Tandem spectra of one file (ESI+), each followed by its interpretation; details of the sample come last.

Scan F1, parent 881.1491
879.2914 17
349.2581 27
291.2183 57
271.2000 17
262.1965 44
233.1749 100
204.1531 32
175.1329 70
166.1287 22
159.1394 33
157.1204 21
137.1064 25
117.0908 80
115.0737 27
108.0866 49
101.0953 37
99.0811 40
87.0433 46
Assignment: Small ions: 137.1064 C8H13N2+, 99.0811 C6H11O+, 87.0433 C4H7O2+. RT = 9.4 min

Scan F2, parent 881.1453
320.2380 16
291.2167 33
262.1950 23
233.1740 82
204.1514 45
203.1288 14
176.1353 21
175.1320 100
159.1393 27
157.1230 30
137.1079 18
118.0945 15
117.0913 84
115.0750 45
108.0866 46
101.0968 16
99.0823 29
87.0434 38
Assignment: Small ions: 137.1079 C8H13N2+, 117.0913 C6H13O2+, 101.0968 C6H13O+, 87.0434 C4H7O2+. RT = 9.4 min

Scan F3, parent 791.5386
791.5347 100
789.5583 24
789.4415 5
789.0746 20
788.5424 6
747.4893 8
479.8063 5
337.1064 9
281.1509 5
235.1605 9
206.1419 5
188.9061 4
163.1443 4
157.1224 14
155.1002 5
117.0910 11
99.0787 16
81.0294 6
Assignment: Small ions: 157.1224 C9H17O2+, 117.0910 C6H13O2+. RT = 9.4 min

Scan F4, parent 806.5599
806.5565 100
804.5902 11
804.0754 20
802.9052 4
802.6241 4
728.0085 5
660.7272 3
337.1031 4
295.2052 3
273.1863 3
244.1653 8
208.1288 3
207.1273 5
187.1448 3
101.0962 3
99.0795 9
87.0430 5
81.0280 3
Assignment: Small ions: 101.0962 C6H13O+, 87.0430 C4H7O2+. RT = 9.4 min

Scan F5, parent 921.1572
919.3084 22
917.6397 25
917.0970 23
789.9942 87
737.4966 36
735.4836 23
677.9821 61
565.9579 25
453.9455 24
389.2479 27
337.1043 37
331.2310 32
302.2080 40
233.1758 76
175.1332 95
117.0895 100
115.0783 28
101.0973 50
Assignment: Not annotated. RT = 9.5 min

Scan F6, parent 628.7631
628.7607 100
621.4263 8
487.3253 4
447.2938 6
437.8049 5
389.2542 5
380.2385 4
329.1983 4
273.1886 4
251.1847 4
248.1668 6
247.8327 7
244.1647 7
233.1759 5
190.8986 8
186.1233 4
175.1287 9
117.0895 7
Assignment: Reads as inorganic or metal-containing ion. This scan alone may not settle the call. RT = 9.5 min

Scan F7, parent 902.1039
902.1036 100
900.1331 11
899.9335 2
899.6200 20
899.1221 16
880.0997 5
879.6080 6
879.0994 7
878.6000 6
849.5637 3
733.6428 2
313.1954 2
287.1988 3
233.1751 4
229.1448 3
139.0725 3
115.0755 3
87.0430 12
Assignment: Small ions: 115.0755 C6H11O2+, 87.0430 C4H7O2+. RT = 9.5 min

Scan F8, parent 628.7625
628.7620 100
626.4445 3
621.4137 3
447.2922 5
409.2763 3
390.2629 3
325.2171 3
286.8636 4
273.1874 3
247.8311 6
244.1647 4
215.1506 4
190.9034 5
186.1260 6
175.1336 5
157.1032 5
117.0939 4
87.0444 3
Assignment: Reads as inorganic or metal-containing ion. This scan alone may not settle the call. RT = 9.5 min

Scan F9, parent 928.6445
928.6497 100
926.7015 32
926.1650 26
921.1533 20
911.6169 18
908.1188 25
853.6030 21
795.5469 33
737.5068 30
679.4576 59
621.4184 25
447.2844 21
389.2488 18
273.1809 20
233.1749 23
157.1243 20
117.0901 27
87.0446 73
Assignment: Precursor loses NH3 to 911.6169. Small ions: 87.0446 C4H7O2+. RT = 9.6 min

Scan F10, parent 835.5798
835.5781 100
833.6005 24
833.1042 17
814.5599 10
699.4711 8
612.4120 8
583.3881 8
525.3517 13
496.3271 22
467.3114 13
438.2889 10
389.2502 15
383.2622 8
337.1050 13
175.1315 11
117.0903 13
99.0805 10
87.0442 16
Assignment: Small ions: 99.0805 C6H11O+, 87.0442 C4H7O2+. RT = 9.6 min

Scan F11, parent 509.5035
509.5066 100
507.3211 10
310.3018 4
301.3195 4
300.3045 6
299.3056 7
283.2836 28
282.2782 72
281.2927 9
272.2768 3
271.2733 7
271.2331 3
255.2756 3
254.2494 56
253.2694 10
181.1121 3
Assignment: Ion formula probably C32H65N2O2+. This scan alone may not settle the call. RT = 9.7 min

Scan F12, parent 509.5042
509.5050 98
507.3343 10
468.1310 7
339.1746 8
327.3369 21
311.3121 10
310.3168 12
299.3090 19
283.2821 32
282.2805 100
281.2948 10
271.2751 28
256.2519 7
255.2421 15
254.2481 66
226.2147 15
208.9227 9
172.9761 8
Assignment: Ion formula probably C32H65N2O2+. RT = 9.7 min

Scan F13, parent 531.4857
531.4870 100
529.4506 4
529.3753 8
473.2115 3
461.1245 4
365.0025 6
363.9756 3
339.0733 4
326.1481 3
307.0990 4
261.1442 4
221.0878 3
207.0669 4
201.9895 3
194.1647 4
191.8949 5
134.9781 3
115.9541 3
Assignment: Ion formula probably C32H64N2NaO2+. Another ion of the same compound would help confirm this. RT = 9.7 min

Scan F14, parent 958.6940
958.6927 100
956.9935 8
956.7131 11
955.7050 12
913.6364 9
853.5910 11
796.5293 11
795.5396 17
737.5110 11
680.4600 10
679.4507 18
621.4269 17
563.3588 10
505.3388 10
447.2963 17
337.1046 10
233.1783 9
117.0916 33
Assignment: Precursor loses C2H7N to 913.6364. Small ions: 117.0916 C6H13O2+. RT = 9.7 min

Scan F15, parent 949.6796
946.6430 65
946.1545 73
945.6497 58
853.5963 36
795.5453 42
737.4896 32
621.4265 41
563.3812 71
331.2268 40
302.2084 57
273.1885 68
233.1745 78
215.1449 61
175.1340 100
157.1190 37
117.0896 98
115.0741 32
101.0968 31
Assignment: Small ions: 101.0968 C6H13O+. RT = 9.8 min

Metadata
Source: Homo sapiens
MS platform: maXis
Preparation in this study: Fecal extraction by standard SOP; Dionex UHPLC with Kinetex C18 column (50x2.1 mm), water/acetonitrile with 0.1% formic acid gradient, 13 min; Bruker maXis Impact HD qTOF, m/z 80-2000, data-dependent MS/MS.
Material: feces
Title: Danone fermentation study
